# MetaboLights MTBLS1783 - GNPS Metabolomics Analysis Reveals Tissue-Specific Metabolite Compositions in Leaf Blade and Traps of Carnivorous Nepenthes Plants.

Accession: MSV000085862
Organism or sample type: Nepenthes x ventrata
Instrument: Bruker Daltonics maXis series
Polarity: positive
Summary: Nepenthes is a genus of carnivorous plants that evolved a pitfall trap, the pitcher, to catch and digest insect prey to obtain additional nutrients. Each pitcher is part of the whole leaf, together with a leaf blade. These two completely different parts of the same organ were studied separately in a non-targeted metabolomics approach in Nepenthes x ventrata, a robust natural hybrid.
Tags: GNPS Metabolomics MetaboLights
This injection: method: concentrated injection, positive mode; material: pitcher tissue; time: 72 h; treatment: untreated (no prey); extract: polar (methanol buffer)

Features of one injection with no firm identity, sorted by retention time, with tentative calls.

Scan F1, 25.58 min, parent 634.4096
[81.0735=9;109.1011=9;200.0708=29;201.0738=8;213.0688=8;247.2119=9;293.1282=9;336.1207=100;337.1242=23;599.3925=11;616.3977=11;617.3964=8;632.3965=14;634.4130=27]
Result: By mass alone: 109.1011 C8H13+.

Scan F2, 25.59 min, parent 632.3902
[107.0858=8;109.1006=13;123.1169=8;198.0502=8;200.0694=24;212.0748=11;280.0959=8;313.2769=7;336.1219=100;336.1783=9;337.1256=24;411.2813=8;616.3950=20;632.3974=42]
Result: By mass alone: 123.1169 C9H15+, 109.1006 C8H13+, 107.0858 C8H11+.

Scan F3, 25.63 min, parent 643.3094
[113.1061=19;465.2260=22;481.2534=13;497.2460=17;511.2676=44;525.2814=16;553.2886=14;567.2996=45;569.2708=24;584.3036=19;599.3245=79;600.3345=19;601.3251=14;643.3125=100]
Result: Mass differences fit CO2 to 599.3245, C5H8O4 to 511.2676. By mass alone: 113.1061 C6H13N2+.

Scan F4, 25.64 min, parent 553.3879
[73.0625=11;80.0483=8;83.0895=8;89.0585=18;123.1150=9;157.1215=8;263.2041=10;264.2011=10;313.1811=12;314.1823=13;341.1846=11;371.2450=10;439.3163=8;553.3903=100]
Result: Composition C30H58NaO5S+; not identified further. Another ion of the same compound would help confirm this.

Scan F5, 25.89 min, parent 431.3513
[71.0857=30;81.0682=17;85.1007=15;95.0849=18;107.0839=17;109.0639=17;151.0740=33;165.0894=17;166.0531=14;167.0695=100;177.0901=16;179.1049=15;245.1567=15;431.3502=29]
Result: Tentative composition C28H47O3+.
Peaks: 431.3502 = C28H47O3+ (precursor); 177.0901 = C11H13O2+; 167.0695 = C9H11O3+; 109.0639 = C7H9O+; 95.0849 = C7H11+; 85.1007 = C6H13+; 71.0857 = C5H11+

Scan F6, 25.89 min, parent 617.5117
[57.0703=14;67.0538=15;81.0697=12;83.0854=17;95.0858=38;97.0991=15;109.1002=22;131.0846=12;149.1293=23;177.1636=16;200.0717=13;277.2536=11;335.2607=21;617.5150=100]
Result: Tentative composition C39H69O5+.

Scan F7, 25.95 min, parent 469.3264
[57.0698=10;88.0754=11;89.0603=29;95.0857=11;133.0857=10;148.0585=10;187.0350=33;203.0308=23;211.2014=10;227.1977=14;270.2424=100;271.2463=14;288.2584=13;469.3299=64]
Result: Composition C28H46NaO4+; not identified further. Another ion of the same compound would help confirm this.

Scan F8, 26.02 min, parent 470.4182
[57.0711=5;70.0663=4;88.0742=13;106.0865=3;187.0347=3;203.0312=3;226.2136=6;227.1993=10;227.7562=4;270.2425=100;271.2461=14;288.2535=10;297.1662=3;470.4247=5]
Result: Composition C28H56NO4+; not identified further. A better scan would help confirm this.
Peaks: 470.4247 = C28H56NO4+ (precursor); 288.2535 = C16H34NO3+; 270.2425 = C16H32NO2+; 227.1993 = C14H27O2+
Ranked candidates for C28H55NO4 [M+H]+: 15% 2-[dodecanoyl(2-hydroxyethyl)amino]ethyl dodecanoate, CCCCCCCCCCCC(=O)OCCN(CCO)C(=O)CCCCCCCCCCC; 85% none of these

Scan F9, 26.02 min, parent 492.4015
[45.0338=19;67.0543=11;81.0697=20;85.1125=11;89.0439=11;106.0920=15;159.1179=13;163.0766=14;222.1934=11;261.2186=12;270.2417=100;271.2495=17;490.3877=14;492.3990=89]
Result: [M+Na]+ of C28H55NO4; a weak lead is 2-[dodecanoyl(2-hydroxyethyl)amino]ethyl dodecanoate, CCCCCCCCCCCC(=O)OCCN(CCO)C(=O)CCCCCCCCCCC or something close to it. Likely class: Fatty Acyls. Another ion of the same compound would help confirm this.
Peaks: 492.3990 = C28H55NNaO4+ (precursor); 270.2417 = C16H32NO2+; 261.2186 = C16H30NaO+; 81.0697 = C6H9+; 67.0543 = C5H7+; 45.0338 = C2H5O+

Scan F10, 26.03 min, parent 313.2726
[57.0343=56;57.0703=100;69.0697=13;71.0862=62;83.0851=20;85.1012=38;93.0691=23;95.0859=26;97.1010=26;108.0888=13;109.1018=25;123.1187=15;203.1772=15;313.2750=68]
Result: Probably MG 16:0, C19H38O4, as [M+H-H2O]+.
Peaks: 109.1018 = C8H13+; 97.1010 = C7H13+; 95.0859 = C7H11+; 93.0691 = C7H9+; 85.1012 = C6H13+; 83.0851 = C6H11+; 71.0862 = C5H11+; 69.0697 = C5H9+; 57.0703 = C4H9+; 57.0343 = C3H5O+

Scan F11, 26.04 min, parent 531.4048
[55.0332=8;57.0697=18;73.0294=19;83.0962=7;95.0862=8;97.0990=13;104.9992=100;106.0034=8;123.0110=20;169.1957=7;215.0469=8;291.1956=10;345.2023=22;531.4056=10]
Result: Composition C30H59O5S+; not identified further. A better scan would help confirm this.

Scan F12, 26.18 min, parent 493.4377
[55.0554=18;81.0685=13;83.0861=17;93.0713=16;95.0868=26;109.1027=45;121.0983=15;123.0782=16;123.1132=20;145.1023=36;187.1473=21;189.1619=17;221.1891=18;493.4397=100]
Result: Tentative composition C35H57O+. A better scan would help confirm this.

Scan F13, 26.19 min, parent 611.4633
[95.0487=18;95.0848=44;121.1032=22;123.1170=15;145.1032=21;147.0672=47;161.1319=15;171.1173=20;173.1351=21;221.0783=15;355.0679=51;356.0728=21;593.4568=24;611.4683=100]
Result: Tentative composition C39H63O5+.

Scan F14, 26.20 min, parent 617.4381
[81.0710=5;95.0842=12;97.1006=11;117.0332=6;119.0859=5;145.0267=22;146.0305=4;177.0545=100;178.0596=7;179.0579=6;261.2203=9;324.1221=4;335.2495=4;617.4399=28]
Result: Likely formula C37H60O7 ([M+H]+, ion C37H61O7+). A better scan would help confirm this.
Peaks: 617.4399 = C37H61O7+ (precursor); 261.2203 = C18H29O+; 177.0545 = C10H9O3+; 119.0859 = C9H11+; 117.0332 = C8H5O+; 97.1006 = C7H13+
Ranked candidates for C37H60O7 [M+H]+: 28% COc1cc(C=CC(=O)OCC2COC(=O)CCCCCCCCCCCCCCCCCCCCCCCO2)ccc1O; 72% none of these

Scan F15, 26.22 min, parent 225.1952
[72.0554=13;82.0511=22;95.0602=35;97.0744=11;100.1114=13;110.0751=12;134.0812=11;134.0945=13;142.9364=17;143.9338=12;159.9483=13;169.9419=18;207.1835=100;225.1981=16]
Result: Tentative composition C13H25N2O+. A better scan would help confirm this.

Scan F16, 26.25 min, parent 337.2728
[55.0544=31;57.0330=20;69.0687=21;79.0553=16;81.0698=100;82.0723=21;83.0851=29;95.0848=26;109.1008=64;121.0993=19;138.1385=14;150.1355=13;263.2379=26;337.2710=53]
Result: Tentatively the lipid MG 18:2 (C21H38O4, [M+H-H2O]+).
Peaks: 337.2710 = C21H37O3+ (precursor); 263.2379 = C18H31O+; 109.1008 = C8H13+; 95.0848 = C7H11+; 83.0851 = C6H11+; 81.0698 = C6H9+; 69.0687 = C5H9+; 57.0330 = C3H5O+; 55.0544 = C4H7+

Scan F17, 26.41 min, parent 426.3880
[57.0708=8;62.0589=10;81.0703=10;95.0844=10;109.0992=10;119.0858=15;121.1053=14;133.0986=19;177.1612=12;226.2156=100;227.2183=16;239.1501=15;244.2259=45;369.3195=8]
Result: By mass alone: 119.0858 C9H11+, 81.0703 C6H9+, 62.0589 C2H8NO+, 57.0708 C4H9+.

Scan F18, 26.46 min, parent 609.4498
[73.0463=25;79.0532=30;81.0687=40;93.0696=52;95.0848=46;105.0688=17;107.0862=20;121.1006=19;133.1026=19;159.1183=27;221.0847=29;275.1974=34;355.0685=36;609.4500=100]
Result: Tentative composition C39H61O5+. A better scan would help confirm this.

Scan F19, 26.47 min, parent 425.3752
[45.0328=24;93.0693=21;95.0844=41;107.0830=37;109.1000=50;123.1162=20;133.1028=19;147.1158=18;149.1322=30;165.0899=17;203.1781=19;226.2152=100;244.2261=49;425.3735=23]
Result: Composition C30H49O+; not identified further. Likely class: Prenol lipids.
Peaks: 425.3735 = C30H49O+ (precursor); 203.1781 = C15H23+; 149.1322 = C11H17+; 147.1158 = C11H15+; 123.1162 = C9H15+; 109.1000 = C8H13+; 95.0844 = C7H11+; 93.0693 = C7H9+; 45.0328 = C2H5O+

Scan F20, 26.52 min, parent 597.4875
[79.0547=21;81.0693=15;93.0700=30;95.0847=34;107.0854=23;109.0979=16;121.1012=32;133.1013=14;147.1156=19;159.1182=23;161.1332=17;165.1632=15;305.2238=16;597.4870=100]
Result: Tentative composition C39H65O4+. A better scan would help confirm this.
Peaks: 597.4870 = C39H65O4+ (precursor); 165.1632 = C12H21+; 161.1332 = C12H17+; 147.1156 = C11H15+; 133.1013 = C10H13+; 121.1012 = C9H13+; 107.0854 = C8H11+; 95.0847 = C7H11+; 93.0700 = C7H9+; 81.0693 = C6H9+; 79.0547 = C6H7+

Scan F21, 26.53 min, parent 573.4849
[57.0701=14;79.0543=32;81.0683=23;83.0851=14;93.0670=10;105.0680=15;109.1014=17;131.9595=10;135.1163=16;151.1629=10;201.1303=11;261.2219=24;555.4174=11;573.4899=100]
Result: Tentative composition C37H65O4+.

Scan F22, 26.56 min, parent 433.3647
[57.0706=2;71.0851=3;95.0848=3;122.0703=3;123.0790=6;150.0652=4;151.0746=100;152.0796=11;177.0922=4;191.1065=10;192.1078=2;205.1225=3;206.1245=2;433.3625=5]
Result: Likely formula C28H48O3 ([M+H]+, ion C28H49O3+). A better scan would help confirm this.
Peaks: 433.3625 = C28H49O3+ (precursor); 191.1065 = C12H15O2+; 151.0746 = C9H11O2+
Ranked candidates for C28H48O3 [M+H]+: 17% 13'-Hydroxy-gamma-tocopherol, Cc1c(O)cc2c(c1C)OC(C)(CCCC(C)CCCC(C)CCCC(C)CO)CC2; 3% Cc1cc(O)c(CO)c2c1OC(C)(CCCC(C)CCCC(C)CCCC(C)C)CC2; 80% none of these

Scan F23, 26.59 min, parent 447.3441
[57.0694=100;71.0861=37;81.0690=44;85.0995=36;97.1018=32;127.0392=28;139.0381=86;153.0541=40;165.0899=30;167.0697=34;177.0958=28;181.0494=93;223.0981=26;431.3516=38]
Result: Ranked ion formulas (unconfirmed): C28H47O4+, score 0.80. Assuming C28H47O4+: peaks explained: 181.0494 C9H9O4+, 167.0697 C9H11O3+, 165.0899 C10H13O2+, 153.0541 C8H9O3+, 139.0381 C7H7O3+, 127.0392 C6H7O3+, 97.1018 C7H13+, 81.0690 C6H9+, 71.0861 C5H11+, 57.0694 C4H9+.

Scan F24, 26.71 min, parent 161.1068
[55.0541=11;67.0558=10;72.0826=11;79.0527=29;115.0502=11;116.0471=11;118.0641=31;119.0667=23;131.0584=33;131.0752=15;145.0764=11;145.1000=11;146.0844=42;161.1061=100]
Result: Likely formula C10H12N2 ([M+H]+, ion C10H13N2+).

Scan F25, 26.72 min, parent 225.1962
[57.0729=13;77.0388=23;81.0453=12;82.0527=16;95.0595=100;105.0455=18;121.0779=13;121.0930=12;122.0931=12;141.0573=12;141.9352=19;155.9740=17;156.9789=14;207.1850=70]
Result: Likely formula C13H24N2O ([M+H]+, ion C13H25N2O+). A better scan would help confirm this.
Peaks: 207.1850 = C13H23N2+; 95.0595 = C5H7N2+; 81.0453 = C4H5N2+; 77.0388 = C6H5+

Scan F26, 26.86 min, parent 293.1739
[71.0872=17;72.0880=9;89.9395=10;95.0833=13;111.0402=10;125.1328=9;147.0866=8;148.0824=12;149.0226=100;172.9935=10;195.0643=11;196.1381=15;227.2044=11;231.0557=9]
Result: Likely formula C17H24O4 ([M+H]+, ion C17H25O4+). Likely class: Benzene and substituted derivatives.
Peaks: 195.0643 = C10H11O4+; 149.0226 = C8H5O3+; 125.1328 = C9H17+
Ranked candidates for C17H24O4 [M+H]+: 16% monoisononyl phthalate, CC(C)CCCCCCOC(=O)c1ccccc1C(=O)O; 8% 2-(4-methyloctoxycarbonyl)benzoic acid, CCCCC(C)CCCOC(=O)c1ccccc1C(=O)O; 5% 2-nonoxycarbonylbenzoic acid, CCCCCCCCCOC(=O)c1ccccc1C(=O)O; 71% none of these

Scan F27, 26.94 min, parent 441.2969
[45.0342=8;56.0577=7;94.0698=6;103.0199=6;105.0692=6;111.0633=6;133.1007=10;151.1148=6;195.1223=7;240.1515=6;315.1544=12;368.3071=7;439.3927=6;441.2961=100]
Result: Tentative composition C26H42NaO4+. A better scan would help confirm this.

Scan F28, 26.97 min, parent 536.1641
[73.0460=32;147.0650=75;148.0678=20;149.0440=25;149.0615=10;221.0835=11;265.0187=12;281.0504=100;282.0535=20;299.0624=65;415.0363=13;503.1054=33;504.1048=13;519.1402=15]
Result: Mass differences fit NH3 to 519.1402.

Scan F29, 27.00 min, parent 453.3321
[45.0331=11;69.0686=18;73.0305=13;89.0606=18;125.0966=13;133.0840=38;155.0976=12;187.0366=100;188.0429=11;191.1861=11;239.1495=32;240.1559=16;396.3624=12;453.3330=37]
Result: Tentative composition C30H45O3+. A better scan would help confirm this. Some main peaks are unassigned, so the spectrum may be mixed.
